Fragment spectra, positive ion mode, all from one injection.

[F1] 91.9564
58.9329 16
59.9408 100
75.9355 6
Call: Reads as inorganic or metal-containing ion. The spectrum may be mixed. Retention time: 19.5 min. CE 32.

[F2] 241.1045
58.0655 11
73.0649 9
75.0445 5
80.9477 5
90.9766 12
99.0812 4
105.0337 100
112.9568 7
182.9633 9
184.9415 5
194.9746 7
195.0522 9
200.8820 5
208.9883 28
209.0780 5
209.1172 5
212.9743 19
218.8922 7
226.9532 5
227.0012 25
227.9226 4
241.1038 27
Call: Low-mass fragments fit 75.0445 C3H7O2+, 73.0649 C4H9O+, 58.0655 C3H8N+. The spectrum may be mixed. Retention time: 19.4 min. CE 32.

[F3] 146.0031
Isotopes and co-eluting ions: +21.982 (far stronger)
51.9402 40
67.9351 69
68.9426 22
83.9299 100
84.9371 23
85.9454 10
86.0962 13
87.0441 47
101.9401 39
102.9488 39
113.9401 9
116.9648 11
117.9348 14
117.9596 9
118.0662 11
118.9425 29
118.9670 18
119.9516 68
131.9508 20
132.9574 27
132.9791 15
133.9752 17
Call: Reads as inorganic or metal-containing ion. Retention time: 19.4 min. CE 32.

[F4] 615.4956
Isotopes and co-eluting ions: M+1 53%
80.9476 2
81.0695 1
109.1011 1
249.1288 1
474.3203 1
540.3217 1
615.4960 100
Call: Tentative composition C37H68NaO5+. A better scan would help confirm this. Retention time: 19.5 min. CE 32.

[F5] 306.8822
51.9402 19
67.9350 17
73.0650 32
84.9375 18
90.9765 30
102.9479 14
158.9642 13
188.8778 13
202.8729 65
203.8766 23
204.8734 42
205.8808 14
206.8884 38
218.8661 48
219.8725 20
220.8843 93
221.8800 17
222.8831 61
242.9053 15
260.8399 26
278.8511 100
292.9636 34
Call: Reads as inorganic or metal-containing ion. The spectrum may be mixed. Retention time: 19.5 min. CE 32.

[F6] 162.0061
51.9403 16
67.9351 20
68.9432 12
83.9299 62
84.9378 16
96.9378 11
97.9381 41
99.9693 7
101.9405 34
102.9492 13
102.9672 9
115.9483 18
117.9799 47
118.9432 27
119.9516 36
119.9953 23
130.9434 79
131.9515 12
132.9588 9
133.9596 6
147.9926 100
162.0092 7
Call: Reads as inorganic or metal-containing ion. The spectrum may be mixed. Retention time: 19.4 min. CE 32.

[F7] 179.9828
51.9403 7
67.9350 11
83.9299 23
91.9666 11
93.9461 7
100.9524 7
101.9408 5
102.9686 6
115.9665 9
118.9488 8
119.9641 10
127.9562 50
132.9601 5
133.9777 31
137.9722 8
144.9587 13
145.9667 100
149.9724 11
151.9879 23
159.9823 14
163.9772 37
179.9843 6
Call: Reads as inorganic or metal-containing ion. The spectrum may be mixed. Retention time: 19.5 min. CE 32.

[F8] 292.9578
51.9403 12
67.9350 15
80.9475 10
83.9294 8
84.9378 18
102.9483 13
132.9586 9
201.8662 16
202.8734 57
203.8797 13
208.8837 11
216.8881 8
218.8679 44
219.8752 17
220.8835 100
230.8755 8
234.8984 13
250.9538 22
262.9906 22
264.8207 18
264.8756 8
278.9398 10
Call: Reads as inorganic or metal-containing ion. The spectrum may be mixed. Retention time: 19.5 min. CE 32.

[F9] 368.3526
80.9480 5
82.9449 8
90.9770 8
131.0942 10
200.8802 8
283.1769 15
302.9485 11
309.2786 100 C20H37O2+ loss of C3H9N
309.8654 4
312.1801 6
320.9597 14
335.3972 5
339.9389 4
340.8928 12
365.4029 5
368.3508 46 precursor
Call: Tentative composition C23H46NO2+. Retention time: 19.5 min. CE 32.

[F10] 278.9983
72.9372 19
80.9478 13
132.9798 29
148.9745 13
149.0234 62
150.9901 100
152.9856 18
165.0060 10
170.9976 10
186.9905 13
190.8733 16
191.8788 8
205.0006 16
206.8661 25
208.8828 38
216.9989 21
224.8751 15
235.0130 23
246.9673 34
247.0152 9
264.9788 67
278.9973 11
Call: Reads as inorganic or metal-containing ion. The spectrum may be mixed. Retention time: 19.5 min. CE 32.

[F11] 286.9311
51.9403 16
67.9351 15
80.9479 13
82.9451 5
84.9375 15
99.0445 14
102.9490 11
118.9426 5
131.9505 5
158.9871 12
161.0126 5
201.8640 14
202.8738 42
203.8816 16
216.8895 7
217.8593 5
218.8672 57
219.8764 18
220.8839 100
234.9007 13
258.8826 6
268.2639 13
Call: Reads as inorganic or metal-containing ion. Retention time: 19.5 min. CE 32.

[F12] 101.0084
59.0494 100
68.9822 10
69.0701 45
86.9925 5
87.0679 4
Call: Not annotated. The spectrum may be mixed. Retention time: 19.5 min. CE 32.

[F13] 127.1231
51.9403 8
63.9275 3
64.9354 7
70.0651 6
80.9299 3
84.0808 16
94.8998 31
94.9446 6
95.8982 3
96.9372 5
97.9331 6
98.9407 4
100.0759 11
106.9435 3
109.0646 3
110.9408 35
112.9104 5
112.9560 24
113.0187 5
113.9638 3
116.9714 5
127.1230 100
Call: Tentative composition C7H15N2+. The call may need more than this one scan. The spectrum may be mixed. Retention time: 19.5 min. CE 32.

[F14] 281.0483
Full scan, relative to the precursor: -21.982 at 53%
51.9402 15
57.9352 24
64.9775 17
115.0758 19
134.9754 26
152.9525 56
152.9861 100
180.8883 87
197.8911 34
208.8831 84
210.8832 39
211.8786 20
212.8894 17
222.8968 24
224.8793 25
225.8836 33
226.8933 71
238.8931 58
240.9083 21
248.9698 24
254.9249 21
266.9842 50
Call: Reads as inorganic or metal-containing ion. Retention time: 19.5 min. CE 32.

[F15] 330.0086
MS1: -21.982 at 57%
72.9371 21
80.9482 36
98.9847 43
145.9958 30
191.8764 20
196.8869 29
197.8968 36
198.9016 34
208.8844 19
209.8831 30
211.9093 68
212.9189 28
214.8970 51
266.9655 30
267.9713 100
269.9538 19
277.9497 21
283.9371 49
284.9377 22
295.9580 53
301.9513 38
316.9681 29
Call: Reads as inorganic or metal-containing ion. Retention time: 19.4 min. CE 32.

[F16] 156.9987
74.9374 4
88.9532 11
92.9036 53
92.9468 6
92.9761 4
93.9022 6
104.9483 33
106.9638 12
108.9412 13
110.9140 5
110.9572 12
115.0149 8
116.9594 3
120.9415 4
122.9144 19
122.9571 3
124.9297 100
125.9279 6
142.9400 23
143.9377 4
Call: Reads as inorganic or metal-containing ion. The spectrum may be mixed. Retention time: 19.5 min. CE 32.

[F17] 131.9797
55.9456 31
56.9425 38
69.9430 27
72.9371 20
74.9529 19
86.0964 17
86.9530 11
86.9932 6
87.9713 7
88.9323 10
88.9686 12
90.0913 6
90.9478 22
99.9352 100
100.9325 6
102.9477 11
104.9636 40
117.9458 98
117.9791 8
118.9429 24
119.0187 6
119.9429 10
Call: Reads as inorganic or metal-containing ion. The spectrum may be mixed. Retention time: 19.5 min. CE 32.

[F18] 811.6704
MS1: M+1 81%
86.0965 10 C5H12N+
125.0001 6 C2H6O4P+
184.0736 100 C5H15NO4P+
Call: Probably SM 42:3;O2, C47H91N2O6P, as [M+H]+. Retention time: 19.4 min. CE 32.

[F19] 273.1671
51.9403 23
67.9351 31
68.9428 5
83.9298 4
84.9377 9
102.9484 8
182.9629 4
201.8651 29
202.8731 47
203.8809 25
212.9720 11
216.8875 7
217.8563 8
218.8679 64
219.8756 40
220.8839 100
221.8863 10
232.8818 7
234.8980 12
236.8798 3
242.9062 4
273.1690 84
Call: Reads as inorganic or metal-containing ion. The spectrum may be mixed. Retention time: 19.4 min. CE 32.

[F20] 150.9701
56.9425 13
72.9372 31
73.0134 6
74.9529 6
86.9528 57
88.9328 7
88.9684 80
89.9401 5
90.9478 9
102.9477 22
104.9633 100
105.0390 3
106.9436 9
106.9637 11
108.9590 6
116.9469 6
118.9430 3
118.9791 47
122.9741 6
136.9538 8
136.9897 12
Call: Reads as inorganic or metal-containing ion. The spectrum may be mixed. Retention time: 19.5 min. CE 32.

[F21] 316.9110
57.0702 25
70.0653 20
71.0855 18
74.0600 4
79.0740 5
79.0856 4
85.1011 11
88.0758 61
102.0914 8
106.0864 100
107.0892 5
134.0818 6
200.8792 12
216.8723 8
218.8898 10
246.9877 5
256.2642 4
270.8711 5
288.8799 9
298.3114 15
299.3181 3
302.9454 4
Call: Low-mass fragments fit 106.0864 C4H12NO2+, 102.0914 C5H12NO+, 88.0758 C4H10NO+, 85.1011 C6H13+, 71.0855 C5H11+, 70.0653 C4H8N+, 57.0702 C4H9+. The spectrum may be mixed. Retention time: 19.5 min. CE 32.

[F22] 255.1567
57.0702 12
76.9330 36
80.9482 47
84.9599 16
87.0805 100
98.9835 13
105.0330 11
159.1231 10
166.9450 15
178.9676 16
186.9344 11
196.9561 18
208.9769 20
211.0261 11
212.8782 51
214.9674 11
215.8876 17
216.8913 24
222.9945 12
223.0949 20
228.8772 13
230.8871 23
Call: Low-mass fragments fit 87.0805 C5H11O+, 57.0702 C4H9+. The spectrum may be mixed. Retention time: 19.5 min. CE 32.

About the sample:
Species: Homo sapiens
Instrument: Thermo Q Exactive HF-X Orbitrap
Preparation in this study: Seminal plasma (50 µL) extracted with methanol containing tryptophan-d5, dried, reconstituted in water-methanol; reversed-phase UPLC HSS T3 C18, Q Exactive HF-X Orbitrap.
Sample: material: seminal plasma; birth outcome: Not-live birth; clinical group: low semen quality; seminal quality: LSQ
Project: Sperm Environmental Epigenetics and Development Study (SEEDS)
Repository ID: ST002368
